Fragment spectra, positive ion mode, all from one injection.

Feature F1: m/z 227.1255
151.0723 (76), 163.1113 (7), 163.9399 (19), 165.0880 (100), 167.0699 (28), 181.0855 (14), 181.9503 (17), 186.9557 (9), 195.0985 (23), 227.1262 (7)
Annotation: Precursor loses CH4O to 195.0985. Small ions: 167.0699 C9H11O3+, 163.1113 C11H15O+. Retention 1.3 min.

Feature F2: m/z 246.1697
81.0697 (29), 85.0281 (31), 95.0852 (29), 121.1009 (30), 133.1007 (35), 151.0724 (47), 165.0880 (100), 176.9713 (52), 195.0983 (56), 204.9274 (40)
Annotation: Tentative composition C12H24NO4+. A better scan would help confirm this. Retention 1.3 min.

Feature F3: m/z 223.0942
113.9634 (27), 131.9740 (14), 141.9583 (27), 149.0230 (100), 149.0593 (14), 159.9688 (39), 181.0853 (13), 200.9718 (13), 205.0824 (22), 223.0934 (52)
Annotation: Tentative composition C10H16NaO4+. This ion alone may not settle the call. Some main peaks are unassigned, so the spectrum may be mixed. Retention 1.3 min.

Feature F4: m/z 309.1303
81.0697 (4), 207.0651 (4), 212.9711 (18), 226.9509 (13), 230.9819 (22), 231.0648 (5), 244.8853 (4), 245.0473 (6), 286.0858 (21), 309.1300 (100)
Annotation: Tentative composition C14H22NaO6+. A better scan would help confirm this. Retention 1.3 min.

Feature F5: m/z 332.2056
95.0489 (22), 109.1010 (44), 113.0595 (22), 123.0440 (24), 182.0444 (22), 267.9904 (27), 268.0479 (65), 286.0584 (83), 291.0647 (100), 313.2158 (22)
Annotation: Ion formula C16H30NO6+; adduct and structure open. A better scan would help confirm this. Retention 1.3 min.

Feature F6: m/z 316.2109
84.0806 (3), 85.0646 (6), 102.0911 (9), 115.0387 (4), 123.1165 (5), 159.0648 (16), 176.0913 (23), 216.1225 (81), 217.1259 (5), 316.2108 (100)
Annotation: Tentatively COC(=O)CCC(=O)OCCN1C(C)(C)CC(O)CC1(C)C (C16H29NO5, [M+H]+). Retention 1.3 min.
Ranked candidates for C16H29NO5 [M+H]+: COC(=O)CCC(=O)OCCN1C(C)(C)CC(O)CC1(C)C: 0.66; C=C(CC(=O)OC)OOCCN1C(C)(C)CC(O)CC1(C)C: 0.06; COC(=O)CCC(=O)OCCN1C(C)(C)CCC(O)C1(C)C: 0.03; something else: 0.25

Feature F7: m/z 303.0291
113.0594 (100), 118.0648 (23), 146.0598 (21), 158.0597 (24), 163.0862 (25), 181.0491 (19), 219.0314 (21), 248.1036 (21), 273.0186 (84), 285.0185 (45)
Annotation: Precursor loses H2O to 285.0185, CH2O to 273.0186. Fragments: 285.0185 C12H11Cl2N2O2+, 273.0186 C11H11Cl2N2O2+, 163.0862 C9H11N2O+, 113.0594 C6H9O2+. Ion C12H13Cl2N2O3+, likely [M+H]+ of C12H12Cl2N2O3; structure open. Retention 1.3 min.

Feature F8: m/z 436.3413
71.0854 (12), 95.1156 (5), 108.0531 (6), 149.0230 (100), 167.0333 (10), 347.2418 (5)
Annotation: Fragments: 149.0230 C8H5O3+, 71.0854 C5H11+. Ion C26H46NO4+, likely [M+NH4]+ of C26H42O4; structure open. Likely class: Benzene and substituted derivatives. Retention 1.3 min.
Ranked candidates for C26H42O4 [M+NH4]+: Dinonyl phthalate, CCCCCCCCCOC(=O)c1ccccc1C(=O)OCCCCCCCCC: 0.11; Octyl decyl phthalate, CCCCCCCCCCOC(=O)c1ccccc1C(=O)OCCCCCCCC: 0.05; 1-O-heptyl 2-O-undecyl benzene-1,2-dicarboxylate, CCCCCCCCCCCOC(=O)c1ccccc1C(=O)OCCCCCCC: 0.04; bis(2-ethylheptyl) benzene-1,2-dicarboxylate, CCCCCC(CC)COC(=O)c1ccccc1C(=O)OCC(CC)CCCCC: 0.03; something else: 0.77

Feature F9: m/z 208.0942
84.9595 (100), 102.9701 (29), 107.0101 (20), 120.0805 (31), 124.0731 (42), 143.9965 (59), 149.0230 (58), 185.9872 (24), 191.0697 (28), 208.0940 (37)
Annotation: Tentative composition C9H15NNaO3+. This ion alone may not settle the call. Some main peaks are unassigned, so the spectrum may be mixed. Retention 1.3 min.

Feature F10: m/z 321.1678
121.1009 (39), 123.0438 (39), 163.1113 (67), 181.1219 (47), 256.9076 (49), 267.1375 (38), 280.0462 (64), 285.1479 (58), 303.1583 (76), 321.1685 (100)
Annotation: Precursor loses H2O to 303.1583, 2 H2O to 285.1479, 3 H2O to 267.1375. Fragment formulas: 303.1583 C18H23O4+, 163.1113 C11H15O+. Ion C18H25O5+, likely [M+H]+ of C18H24O5; structure open. Retention 1.4 min.

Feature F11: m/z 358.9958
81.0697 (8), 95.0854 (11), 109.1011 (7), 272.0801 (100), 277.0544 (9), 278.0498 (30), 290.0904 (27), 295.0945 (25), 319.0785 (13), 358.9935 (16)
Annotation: Small ions: 109.1011 C8H13+, 95.0854 C7H11+, 81.0697 C6H9+. Retention 1.4 min.

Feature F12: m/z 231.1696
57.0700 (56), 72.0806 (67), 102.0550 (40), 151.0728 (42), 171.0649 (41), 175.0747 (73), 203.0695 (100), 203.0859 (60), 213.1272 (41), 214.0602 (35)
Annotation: Ion formula C11H23N2O3+; adduct and structure open. A better scan would help confirm this. Retention 1.4 min.

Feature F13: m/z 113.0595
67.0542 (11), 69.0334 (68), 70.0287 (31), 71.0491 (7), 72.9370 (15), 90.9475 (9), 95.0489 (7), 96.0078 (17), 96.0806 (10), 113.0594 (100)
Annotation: Precursor loses CH2O2 to 67.0542. Fragments: 69.0334 C4H5O+, 67.0542 C5H7+. Ion formula C6H9O2+; adduct and structure open. May be an in-source fragment. Retention 1.4 min.

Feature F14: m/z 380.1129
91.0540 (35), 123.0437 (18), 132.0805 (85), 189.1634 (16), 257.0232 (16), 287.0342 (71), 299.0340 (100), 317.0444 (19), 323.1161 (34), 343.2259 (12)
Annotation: Small ions: 132.0805 C9H10N+, 123.0437 C7H7O2+, 91.0540 C7H7+. Often a marker: 91.0540 (benzyl or tropylium); isomers are possible. Ranked ion formulas (unconfirmed): C16H23NNaO6S+ 0.12. Retention 1.4 min.

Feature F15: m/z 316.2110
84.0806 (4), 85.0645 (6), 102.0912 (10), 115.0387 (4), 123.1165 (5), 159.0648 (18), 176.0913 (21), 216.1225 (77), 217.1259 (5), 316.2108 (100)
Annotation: Fragments: 216.1225 C10H18NO4+, 176.0913 C7H14NO4+, 159.0648 C7H11O4+. Tentatively COC(=O)CCC(=O)OCCN1C(C)(C)CC(O)CC1(C)C (C16H29NO5, [M+H]+). Retention 1.5 min.
Ranked candidates for C16H29NO5 [M+H]+: COC(=O)CCC(=O)OCCN1C(C)(C)CC(O)CC1(C)C: 0.66; C=C(CC(=O)OC)OOCCN1C(C)(C)CC(O)CC1(C)C: 0.06; COC(=O)CCC(=O)OCCN1C(C)(C)CCC(O)C1(C)C: 0.03; something else: 0.25

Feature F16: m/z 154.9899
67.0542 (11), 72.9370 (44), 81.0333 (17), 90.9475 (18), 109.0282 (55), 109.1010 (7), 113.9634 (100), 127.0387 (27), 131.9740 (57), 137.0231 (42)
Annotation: Likely iron adduct ion: FeC4H7N2O+. Retention 1.5 min.

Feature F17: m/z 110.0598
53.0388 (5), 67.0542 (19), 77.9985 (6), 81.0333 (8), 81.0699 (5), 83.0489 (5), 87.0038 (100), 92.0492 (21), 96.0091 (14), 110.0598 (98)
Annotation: Precursor loses H2O to 92.0492, HNCO to 67.0542. Fragments: 92.0492 C6H6N+, 67.0542 C5H7+. Ion C6H8NO+, likely [M+H]+ of C6H7NO; structure open. Retention 1.5 min.

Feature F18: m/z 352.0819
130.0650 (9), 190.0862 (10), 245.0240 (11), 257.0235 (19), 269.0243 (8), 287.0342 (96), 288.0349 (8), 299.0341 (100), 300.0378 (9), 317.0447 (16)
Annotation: Precursor loses H2O + NH3 to 317.0447. Peaks explained: 317.0447 C13H15Cl2N2O3+, 299.0341 C13H13Cl2N2O2+, 287.0342 C12H13Cl2N2O2+, 257.0235 C11H11Cl2N2O+, 245.0240 C10H11Cl2N2O+, 190.0862 C11H12NO2+. Tentatively CC(=O)Nc1ccc(C(O)C(CO)NC(=O)C(Cl)Cl)cc1 (C13H16Cl2N2O4, [M+NH4]+). Likely class: Benzene and substituted derivatives. Retention 1.5 min.
Ranked candidates for C13H16Cl2N2O4 [M+NH4]+: CC(=O)Nc1ccc(C(O)C(CO)NC(=O)C(Cl)Cl)cc1: 0.67; CC(=O)Nc1cccc(C(O)C(CO)NC(=O)C(Cl)Cl)c1 (in silico): 0.03; something else: 0.30

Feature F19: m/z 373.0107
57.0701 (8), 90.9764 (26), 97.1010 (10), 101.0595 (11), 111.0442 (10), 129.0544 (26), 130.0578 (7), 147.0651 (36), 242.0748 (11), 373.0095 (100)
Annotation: Tentatively CC(=O)Nc1ccc(C(O)C(CO)NC(=O)C(Cl)Cl)cc1 (C13H16Cl2N2O4, [M+K]+). Likely class: Benzene and substituted derivatives. This ion alone may not settle the call. Retention 1.5 min.

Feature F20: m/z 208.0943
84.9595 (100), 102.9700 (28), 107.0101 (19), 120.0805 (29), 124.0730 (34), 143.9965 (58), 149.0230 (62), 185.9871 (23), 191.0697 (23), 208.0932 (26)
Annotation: Tentative composition C9H15NNaO3+. This ion alone may not settle the call. Some main peaks are unassigned, so the spectrum may be mixed. Retention 1.5 min.

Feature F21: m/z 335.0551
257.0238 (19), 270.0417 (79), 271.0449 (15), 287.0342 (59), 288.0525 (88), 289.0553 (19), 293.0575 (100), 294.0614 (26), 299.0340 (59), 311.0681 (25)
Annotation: Precursor loses 2 H2O to 299.0340. Fragments: 299.0340 C13H13Cl2N2O2+, 287.0342 C12H13Cl2N2O2+, 257.0238 C11H11Cl2N2O+. Ion C13H17Cl2N2O4+, likely [M+H]+ of C13H16Cl2N2O4; structure open. Retention 1.6 min.

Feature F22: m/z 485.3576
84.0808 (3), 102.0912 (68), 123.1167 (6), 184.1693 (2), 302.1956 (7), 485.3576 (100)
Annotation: Peaks explained: 302.1956 C15H28NO5+, 123.1167 C9H15+, 102.0912 C5H12NO+. [M+H]+ of C26H48N2O6, probably CC1(C)CC(OC(=O)CCC(=O)OC2CC(C)(C)N(CCO)C(C)(C)C2)CC(C)(C)N1CCO. Likely class: Piperidines. Retention 1.6 min.
Ranked candidates for C26H48N2O6 [M+H]+: CC1(C)CC(OC(=O)CCC(=O)OC2CC(C)(C)N(CCO)C(C)(C)C2)CC(C)(C)N1CCO: 0.72; CCON1C(C)(C)CC(OC(=O)CCC(=O)OC2CC(C)(C)N(OCC)C(C)(C)C2)CC1(C)C: 0.04; something else: 0.24

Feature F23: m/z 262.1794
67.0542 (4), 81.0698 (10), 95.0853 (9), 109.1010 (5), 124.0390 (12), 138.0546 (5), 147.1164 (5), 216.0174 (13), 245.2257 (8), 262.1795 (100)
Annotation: Ion formula C16H24NO2+; adduct and structure open. A better scan would help confirm this. Retention 1.6 min.

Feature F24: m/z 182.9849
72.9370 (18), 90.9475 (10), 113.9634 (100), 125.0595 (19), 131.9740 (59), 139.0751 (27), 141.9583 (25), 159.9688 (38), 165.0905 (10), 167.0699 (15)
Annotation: Likely iron adduct ion: FeC5H7N2O2+. Retention 1.6 min.

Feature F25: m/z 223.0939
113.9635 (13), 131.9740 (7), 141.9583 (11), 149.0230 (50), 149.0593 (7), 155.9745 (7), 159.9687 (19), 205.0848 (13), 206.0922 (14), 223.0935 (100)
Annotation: Tentative composition C10H16NaO4+. This ion alone may not settle the call. Retention 1.6 min.

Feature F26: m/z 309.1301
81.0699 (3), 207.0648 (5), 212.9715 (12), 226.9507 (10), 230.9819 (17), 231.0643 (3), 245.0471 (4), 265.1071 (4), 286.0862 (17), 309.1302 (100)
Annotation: Tentative composition C14H22NaO6+. This ion alone may not settle the call. Retention 1.6 min.

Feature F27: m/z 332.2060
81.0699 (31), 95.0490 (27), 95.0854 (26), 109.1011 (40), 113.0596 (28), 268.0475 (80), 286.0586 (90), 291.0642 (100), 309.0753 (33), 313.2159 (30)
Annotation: Tentative composition C16H30NO6+. A better scan would help confirm this. Retention 1.6 min.

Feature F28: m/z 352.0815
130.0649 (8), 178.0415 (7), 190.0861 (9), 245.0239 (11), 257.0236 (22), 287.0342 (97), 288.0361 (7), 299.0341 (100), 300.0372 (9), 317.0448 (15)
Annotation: Precursor loses H2O + NH3 to 317.0448. Main product ions: 299.0341 C13H13Cl2N2O2+, 287.0342 C12H13Cl2N2O2+, 257.0236 C11H11Cl2N2O+. Tentatively CC(=O)Nc1ccc(C(O)C(CO)NC(=O)C(Cl)Cl)cc1 (C13H16Cl2N2O4, [M+NH4]+). Likely class: Benzene and substituted derivatives. Retention 1.6 min.
Ranked candidates for C13H16Cl2N2O4 [M+NH4]+: CC(=O)Nc1ccc(C(O)C(CO)NC(=O)C(Cl)Cl)cc1: 0.67; CC(=O)Nc1cccc(C(O)C(CO)NC(=O)C(Cl)Cl)c1 (in silico): 0.03; something else: 0.30

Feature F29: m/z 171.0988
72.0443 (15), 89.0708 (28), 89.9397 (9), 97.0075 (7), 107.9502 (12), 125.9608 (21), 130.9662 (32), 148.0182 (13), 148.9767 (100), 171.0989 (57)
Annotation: Unknown. Retention 1.7 min.

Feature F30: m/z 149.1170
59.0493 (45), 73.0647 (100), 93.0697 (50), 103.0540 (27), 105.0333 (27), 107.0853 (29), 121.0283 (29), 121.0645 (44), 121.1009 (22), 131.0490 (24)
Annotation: Fragment formulas: 73.0647 C4H9O+, 59.0493 C3H7O+. Ion C7H17O3+, likely [M+H]+ of C7H16O3; structure open. Retention 1.7 min.

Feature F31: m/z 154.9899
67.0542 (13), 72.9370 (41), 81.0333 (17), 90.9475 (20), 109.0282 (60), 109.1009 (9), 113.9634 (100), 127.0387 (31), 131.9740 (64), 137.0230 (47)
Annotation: Likely iron adduct ion: FeC4H7N2O+. Retention 1.7 min.

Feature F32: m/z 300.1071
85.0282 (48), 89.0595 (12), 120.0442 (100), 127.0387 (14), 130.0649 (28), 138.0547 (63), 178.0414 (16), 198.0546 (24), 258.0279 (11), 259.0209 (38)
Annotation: Precursor loses C6H10O5 to 138.0547, C6H12O6 to 120.0442. Peaks explained: 138.0547 C7H8NO2+, 130.0649 C9H8N+, 120.0442 C7H6NO+, 85.0282 C4H5O2+. [M+H]+ of C13H17NO7; a weak lead is O=C(O)c1ccccc1NC1OC(CO)C(O)C(O)C1O or something close to it. Retention 1.7 min.
Ranked candidates for C13H17NO7 [M+H]+: O=C(O)c1ccccc1NC1OC(CO)C(O)C(O)C1O: 0.35; anthraniloyl-O-glucose, Nc1ccccc1C(=O)OC1OC(CO)C(O)C(O)C1O: 0.06; 2-[(3,4,5,6-tetrahydroxy-2-oxohexyl)amino]benzoic acid, O=C(O)c1ccccc1NCC(=O)C(O)C(O)C(O)CO: 0.04; something else: 0.55

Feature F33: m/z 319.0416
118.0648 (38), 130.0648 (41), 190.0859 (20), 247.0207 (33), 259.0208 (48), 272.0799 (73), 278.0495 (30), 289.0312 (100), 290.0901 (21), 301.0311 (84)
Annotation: Likely metal adduct ion. Retention 1.7 min.

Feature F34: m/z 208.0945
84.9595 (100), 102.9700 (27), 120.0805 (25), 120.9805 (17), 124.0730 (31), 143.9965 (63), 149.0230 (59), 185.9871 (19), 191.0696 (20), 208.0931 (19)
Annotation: Tentative composition C9H15NNaO3+. This ion alone may not settle the call. Some main peaks are unassigned, so the spectrum may be mixed. Retention 1.7 min.

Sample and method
Organism: Alternaria
MS platform: Q Exactive
Run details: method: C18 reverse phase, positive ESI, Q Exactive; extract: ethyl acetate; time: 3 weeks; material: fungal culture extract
Project: Chemical and Genetic Fungal Diversity
Accession: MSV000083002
